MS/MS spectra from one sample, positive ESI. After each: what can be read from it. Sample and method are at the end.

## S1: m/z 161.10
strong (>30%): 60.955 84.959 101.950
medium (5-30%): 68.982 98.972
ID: Reads as inorganic or metal-containing ion. A better scan would help confirm this. Confidence 0.78. Retention 3.6 min.

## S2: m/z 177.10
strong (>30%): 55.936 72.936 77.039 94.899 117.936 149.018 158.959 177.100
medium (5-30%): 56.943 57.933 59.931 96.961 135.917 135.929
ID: Reads as inorganic or metal-containing ion. A better scan would help confirm this. Confidence 0.78. Retention 3.6 min.

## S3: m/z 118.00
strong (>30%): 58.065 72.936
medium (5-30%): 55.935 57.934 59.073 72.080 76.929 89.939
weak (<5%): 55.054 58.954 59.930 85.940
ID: Reads as inorganic or metal-containing ion. A better scan would help confirm this. Confidence 0.78. Retention 3.6 min.

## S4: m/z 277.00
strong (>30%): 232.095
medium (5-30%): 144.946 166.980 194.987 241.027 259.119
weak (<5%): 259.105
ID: Reads as inorganic or metal-containing ion. A better scan would help confirm this. Confidence 0.78. Retention 3.6 min.

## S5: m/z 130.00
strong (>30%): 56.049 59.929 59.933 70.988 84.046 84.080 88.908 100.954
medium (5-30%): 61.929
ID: Reads as inorganic or metal-containing ion. A better scan would help confirm this. Confidence 0.78. Retention 3.6 min.

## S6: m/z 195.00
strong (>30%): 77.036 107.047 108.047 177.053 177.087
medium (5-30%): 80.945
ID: Reads as inorganic or metal-containing ion. A better scan would help confirm this. Confidence 0.78. Retention 3.6 min.

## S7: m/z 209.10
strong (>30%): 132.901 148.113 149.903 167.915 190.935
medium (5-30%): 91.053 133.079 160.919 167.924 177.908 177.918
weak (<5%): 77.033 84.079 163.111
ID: Reads as inorganic or metal-containing ion. A better scan would help confirm this. Confidence 0.78. Retention 3.6 min.

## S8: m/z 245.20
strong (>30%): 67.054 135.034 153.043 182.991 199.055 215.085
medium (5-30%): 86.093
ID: Reads as inorganic or metal-containing ion. A better scan would help confirm this. Confidence 0.78. Retention 3.6 min.

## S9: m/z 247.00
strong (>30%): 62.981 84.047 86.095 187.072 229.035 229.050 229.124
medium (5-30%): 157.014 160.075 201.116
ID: Reads as inorganic or metal-containing ion. A better scan would help confirm this. Confidence 0.78. Retention 3.6 min.

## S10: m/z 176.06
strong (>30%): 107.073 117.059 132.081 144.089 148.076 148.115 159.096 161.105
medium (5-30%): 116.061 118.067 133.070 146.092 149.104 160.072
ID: Reads as inorganic or metal-containing ion. A better scan would help confirm this. Confidence 0.78. Retention 3.6 min.

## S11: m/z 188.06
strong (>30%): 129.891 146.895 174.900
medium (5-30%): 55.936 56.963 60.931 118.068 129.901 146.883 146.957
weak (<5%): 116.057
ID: Reads as inorganic or metal-containing ion. Confidence 0.80. Retention 3.6 min.

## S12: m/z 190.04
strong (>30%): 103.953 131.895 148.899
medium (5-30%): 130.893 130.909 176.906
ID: Reads as inorganic or metal-containing ion. Confidence 0.80. Retention 3.6 min.

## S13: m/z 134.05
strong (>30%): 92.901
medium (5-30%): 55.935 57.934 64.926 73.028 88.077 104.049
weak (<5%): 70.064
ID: Reads as inorganic or metal-containing ion. A better scan would help confirm this. Confidence 0.78. Retention 3.6 min.

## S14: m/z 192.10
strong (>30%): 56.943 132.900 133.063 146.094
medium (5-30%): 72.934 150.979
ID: Reads as inorganic or metal-containing ion. A better scan would help confirm this. Confidence 0.78. Retention 3.6 min.

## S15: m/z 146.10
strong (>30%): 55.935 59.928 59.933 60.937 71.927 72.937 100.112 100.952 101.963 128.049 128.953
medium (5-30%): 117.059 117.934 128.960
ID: Reads as inorganic or metal-containing ion. A better scan would help confirm this. Confidence 0.78. Retention 3.6 min.

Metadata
Organism: Mus musculus
Mass spectrometer: ABI Sciex 5600 TripleTOF
Sample metadata: material: serum; treatment: untreated control; genotype: wild type; chromatography: Reversed phase; ACQUITY UPLC BEH C18 (100 x 2.1mm,1.7um)
Project: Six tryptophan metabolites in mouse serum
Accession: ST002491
